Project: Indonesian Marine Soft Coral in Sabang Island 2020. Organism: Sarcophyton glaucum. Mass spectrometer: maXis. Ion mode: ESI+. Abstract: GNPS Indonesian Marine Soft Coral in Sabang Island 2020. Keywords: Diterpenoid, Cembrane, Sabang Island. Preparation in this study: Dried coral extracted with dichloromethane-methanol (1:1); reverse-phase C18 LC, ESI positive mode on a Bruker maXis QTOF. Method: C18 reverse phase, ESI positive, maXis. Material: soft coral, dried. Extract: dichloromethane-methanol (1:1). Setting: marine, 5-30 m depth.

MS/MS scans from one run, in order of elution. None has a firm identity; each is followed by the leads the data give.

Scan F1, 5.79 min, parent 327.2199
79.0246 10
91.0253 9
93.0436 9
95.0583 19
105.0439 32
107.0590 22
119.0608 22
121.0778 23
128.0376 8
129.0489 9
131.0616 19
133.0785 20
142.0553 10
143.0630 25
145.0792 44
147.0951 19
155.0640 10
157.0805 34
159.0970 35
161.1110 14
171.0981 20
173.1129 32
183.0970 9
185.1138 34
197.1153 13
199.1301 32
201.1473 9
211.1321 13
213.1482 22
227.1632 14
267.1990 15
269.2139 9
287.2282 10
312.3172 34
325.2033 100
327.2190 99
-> Neutral losses: C2H4O2 to 267.1990. Small ions: 119.0608 C7H7N2+.

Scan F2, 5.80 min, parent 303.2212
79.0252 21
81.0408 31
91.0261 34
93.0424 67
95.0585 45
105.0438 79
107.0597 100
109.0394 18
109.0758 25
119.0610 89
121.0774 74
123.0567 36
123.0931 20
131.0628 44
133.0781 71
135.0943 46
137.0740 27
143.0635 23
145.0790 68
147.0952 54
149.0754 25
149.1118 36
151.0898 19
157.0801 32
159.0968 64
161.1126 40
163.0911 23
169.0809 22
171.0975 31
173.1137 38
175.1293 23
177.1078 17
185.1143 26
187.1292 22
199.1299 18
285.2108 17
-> Neutral losses: H2O to 285.2108.

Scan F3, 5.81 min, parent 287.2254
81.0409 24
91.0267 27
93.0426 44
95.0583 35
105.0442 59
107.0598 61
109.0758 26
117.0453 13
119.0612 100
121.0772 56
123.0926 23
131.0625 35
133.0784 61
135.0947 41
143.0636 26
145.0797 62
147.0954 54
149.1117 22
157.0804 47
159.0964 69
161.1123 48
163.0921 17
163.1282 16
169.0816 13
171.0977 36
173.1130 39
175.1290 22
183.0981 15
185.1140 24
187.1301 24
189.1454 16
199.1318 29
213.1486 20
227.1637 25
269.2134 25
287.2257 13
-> Neutral losses: H2O to 269.2134.

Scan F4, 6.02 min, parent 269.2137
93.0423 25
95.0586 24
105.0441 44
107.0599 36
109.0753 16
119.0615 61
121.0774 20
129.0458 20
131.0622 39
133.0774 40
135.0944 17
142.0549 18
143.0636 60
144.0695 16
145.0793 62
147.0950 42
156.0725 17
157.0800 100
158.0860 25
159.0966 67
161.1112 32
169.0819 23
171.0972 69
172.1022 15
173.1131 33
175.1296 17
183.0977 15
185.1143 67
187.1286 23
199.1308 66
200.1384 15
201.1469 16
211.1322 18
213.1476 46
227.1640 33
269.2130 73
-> Unassigned.

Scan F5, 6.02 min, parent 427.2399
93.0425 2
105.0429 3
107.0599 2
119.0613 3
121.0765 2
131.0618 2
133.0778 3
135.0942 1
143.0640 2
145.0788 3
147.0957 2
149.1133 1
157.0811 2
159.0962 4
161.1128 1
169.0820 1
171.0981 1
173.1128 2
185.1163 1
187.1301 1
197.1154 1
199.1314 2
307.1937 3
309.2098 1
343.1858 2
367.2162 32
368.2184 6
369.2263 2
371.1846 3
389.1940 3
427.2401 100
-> Small ions: 121.0765 C7H9N2+, 107.0599 C6H7N2+.

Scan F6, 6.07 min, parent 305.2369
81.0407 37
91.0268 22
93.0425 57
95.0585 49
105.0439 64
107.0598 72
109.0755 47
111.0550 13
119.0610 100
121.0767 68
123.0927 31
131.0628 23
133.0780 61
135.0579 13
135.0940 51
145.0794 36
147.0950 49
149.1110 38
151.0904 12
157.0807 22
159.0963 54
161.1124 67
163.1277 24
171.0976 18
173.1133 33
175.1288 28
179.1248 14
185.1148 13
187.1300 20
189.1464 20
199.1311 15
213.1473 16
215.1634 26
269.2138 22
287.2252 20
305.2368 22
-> Neutral losses: H2O to 287.2252.

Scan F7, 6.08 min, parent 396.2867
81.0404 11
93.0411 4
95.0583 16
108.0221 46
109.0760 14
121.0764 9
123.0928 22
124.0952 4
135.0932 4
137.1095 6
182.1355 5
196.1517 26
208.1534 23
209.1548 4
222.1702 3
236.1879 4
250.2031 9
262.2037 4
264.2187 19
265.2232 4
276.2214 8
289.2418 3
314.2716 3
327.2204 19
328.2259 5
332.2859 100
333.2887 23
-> Small ions: 121.0764 C7H9N2+, 109.0760 C6H9N2+.

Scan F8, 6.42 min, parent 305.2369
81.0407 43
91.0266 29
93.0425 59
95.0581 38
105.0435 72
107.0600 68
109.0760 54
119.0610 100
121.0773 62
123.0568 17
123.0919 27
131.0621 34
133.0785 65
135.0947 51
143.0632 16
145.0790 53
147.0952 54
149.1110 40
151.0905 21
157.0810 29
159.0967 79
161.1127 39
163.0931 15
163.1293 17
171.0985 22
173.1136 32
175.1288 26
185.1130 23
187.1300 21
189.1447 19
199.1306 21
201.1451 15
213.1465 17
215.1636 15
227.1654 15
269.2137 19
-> No annotation.

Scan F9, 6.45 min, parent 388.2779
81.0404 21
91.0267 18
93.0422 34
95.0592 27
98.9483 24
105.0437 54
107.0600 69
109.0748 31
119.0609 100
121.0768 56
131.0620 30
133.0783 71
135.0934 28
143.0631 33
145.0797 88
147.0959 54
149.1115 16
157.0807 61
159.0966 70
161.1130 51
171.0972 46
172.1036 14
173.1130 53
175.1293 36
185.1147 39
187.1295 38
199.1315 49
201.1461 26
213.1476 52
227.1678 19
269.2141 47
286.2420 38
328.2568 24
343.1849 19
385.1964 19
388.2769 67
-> Neutral losses: C2H4O2 to 328.2568. Small ions: 119.0609 C7H7N2+, 107.0600 C6H7N2+.

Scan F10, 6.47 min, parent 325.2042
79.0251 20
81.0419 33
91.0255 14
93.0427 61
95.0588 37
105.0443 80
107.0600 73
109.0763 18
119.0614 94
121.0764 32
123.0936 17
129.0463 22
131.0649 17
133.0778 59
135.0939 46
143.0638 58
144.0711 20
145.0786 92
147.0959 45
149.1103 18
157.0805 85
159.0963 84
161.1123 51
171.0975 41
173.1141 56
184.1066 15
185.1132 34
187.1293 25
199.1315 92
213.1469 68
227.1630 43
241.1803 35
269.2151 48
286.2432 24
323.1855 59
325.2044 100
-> Small ions: 121.0764 C7H9N2+, 109.0763 C6H9N2+, 107.0600 C6H7N2+, 105.0443 C6H5N2+.

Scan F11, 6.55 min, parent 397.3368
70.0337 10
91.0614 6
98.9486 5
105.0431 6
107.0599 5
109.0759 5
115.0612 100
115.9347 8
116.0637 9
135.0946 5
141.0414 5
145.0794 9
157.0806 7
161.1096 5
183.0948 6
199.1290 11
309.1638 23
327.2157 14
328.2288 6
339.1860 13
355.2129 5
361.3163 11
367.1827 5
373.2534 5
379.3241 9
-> Small ions: 109.0759 C6H9N2+, 107.0599 C6H7N2+.

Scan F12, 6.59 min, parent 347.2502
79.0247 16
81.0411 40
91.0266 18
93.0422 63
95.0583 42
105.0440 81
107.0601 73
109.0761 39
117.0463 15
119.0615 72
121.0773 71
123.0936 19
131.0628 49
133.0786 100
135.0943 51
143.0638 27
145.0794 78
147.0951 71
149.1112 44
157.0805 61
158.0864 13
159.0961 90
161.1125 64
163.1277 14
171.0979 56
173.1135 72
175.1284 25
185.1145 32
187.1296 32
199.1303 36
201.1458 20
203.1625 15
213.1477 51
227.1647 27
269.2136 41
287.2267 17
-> Small ions: 109.0761 C6H9N2+, 107.0601 C6H7N2+.

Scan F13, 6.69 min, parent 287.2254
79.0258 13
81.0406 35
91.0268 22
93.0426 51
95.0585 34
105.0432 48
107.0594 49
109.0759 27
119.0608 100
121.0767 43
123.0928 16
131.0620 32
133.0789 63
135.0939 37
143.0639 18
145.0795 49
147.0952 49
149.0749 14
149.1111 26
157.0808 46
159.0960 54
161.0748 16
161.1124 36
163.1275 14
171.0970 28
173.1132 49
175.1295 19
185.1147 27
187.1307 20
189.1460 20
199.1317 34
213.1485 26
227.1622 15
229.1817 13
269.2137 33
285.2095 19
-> Neutral losses: H2O to 269.2137. Small ions: 119.0608 C7H7N2+.

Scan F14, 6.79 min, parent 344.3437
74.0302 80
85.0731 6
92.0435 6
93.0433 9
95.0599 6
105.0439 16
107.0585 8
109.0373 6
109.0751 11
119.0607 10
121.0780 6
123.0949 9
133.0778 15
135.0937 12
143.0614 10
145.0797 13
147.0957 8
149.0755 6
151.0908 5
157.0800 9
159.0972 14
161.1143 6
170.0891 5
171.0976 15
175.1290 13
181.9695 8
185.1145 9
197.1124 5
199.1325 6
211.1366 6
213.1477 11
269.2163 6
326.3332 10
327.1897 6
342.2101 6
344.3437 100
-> Neutral losses: H2O to 326.3332. Small ions: 119.0607 C7H7N2+, 95.0599 C5H7N2+.

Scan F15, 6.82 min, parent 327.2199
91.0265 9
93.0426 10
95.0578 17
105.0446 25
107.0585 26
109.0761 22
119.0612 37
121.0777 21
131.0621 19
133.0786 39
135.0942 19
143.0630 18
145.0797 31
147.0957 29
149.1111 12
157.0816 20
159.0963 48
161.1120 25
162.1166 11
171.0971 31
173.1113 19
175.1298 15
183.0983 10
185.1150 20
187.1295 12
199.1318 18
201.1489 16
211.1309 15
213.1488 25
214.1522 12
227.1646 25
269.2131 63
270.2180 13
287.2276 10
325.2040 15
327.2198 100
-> Small ions: 109.0761 C6H9N2+, 105.0446 C6H5N2+.

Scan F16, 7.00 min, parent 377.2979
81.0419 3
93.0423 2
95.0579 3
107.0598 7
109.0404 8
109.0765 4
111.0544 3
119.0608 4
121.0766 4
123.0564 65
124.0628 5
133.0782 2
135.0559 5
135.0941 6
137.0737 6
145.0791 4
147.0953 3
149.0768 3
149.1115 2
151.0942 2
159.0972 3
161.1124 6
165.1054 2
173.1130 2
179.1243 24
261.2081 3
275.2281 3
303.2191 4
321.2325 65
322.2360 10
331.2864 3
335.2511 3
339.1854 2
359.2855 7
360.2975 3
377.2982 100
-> Neutral losses: H2O to 359.2855. Small ions: 121.0766 C7H9N2+, 119.0608 C7H7N2+, 109.0765 C6H9N2+, 107.0598 C6H7N2+.
